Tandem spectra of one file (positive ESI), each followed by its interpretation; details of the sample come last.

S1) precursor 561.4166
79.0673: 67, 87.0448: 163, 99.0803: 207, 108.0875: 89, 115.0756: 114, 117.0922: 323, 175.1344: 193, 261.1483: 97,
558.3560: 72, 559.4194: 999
Low-mass fragments fit 87.0448 C4H7O2+. RT = 490 s

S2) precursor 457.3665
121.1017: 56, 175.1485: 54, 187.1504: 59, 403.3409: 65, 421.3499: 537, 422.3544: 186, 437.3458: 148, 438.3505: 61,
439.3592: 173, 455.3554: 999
Losses from the precursor: H2O to 439.3592. Formula candidates: C30H49O3+ (97% of fragment height). Under C30H49O3+: main product ions: 439.3592 C30H47O2+, 421.3499 C30H45O+, 403.3409 C30H43+, 187.1504 C14H19+, 175.1485 C13H19+, 121.1017 C9H13+. RT = 485 s

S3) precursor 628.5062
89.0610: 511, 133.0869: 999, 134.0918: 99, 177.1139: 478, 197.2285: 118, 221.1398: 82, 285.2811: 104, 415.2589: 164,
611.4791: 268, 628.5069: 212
Best ion formula, uncertain: C32H70NO10+. This scan alone may not settle the call. RT = 471 s.
Annotated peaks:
- 628.5069 precursor
- 611.4791 C32H67O10+ loss of NH3
- 415.2589 C18H39O10+
- 285.2811 C18H37O2+
- 221.1398 C10H21O5+
- 197.2285 C14H29+
- 177.1139 C8H17O4+
- 133.0869 C6H13O3+
- 89.0610 C4H9O2+
Ranked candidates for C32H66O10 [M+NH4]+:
- CCCCCCCCCCCCCCOCCOCCOCCOCCOCCOCCOCCOCCOCCO: 0.22
- CCCCCCCCOCCOCCOCCOCCOCCOCCOCCOCCOCCOCCCCCC: 0.03
- none of these: 0.75

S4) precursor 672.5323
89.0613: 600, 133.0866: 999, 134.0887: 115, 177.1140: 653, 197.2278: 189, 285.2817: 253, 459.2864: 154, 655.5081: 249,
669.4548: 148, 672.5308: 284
C34H74NO11+; most likely C34H70O11 as [M+NH4]+. No structure assigned. This scan alone may not settle the call. RT = 482 s.
Annotated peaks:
- 672.5308 precursor
- 655.5081 C34H71O11+ loss of NH3
- 285.2817 C18H37O2+
- 197.2278 C14H29+
- 177.1140 C8H17O4+
- 133.0866 C6H13O3+
- 89.0613 C4H9O2+
Ranked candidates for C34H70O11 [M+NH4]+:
- CCCCCCCCCCCCCCOCCOCCOCCOCCOCCOCCOCCOCCOCCOCCO: 0.28
- CCCCCCCOCCOCCOCCOCCOCCOCCOCCOCCOCCOCCOCCCCCCC: 0.04
- CCCCCCCCOCCOCCOCCOCCOCCOCCOCCOCCOCCOCCOCCCCCC: 0.04
- none of these: 0.64

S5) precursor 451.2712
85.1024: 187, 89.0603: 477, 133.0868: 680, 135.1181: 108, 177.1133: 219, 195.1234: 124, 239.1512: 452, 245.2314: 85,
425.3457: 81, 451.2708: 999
Best ion formula, uncertain: C23H40NaO7+. Another ion of the same compound would help confirm this. RT = 475 s.
Annotated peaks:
- 239.1512 C10H23O6+
- 195.1234 C8H19O5+
- 177.1133 C8H17O4+
- 135.1181 C10H15+
- 133.0868 C6H13O3+
- 89.0603 C4H9O2+
- 85.1024 C6H13+

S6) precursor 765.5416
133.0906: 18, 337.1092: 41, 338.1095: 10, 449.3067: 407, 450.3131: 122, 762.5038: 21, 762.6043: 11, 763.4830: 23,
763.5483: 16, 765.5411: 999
Best ion formula, uncertain: C42H79NaO8P+. Another ion of the same compound would help confirm this. RT = 481 s

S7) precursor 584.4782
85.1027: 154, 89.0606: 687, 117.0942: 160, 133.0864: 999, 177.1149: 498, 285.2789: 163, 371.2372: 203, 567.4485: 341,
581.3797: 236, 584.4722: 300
Best ion formula, uncertain: C30H66NO9+. This scan alone may not settle the call. RT = 487 s.
Annotated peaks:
- 584.4722 precursor
- 567.4485 C30H63O9+ loss of NH3
- 285.2789 C18H37O2+
- 133.0864 C6H13O3+
- 89.0606 C4H9O2+
- 85.1027 C6H13+

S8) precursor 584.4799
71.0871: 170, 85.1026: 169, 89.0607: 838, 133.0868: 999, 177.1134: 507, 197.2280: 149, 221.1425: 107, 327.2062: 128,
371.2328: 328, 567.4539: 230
Best ion formula, uncertain: C30H66NO9+. This scan alone may not settle the call. RT = 473 s.
Annotated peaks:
- 567.4539 C30H63O9+ loss of NH3
- 197.2280 C14H29+
- 177.1134 C8H17O4+
- 133.0868 C6H13O3+
- 89.0607 C4H9O2+
- 85.1026 C6H13+
- 71.0871 C5H11+
Ranked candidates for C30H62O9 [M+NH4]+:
- CCCCCCCCCCCCCCOCCOCCOCCOCCOCCOCCOCCOCCO: 0.31
- none of these: 0.69

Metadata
Organism or sample type: Homo sapiens
Acquired on: maXis
Preparation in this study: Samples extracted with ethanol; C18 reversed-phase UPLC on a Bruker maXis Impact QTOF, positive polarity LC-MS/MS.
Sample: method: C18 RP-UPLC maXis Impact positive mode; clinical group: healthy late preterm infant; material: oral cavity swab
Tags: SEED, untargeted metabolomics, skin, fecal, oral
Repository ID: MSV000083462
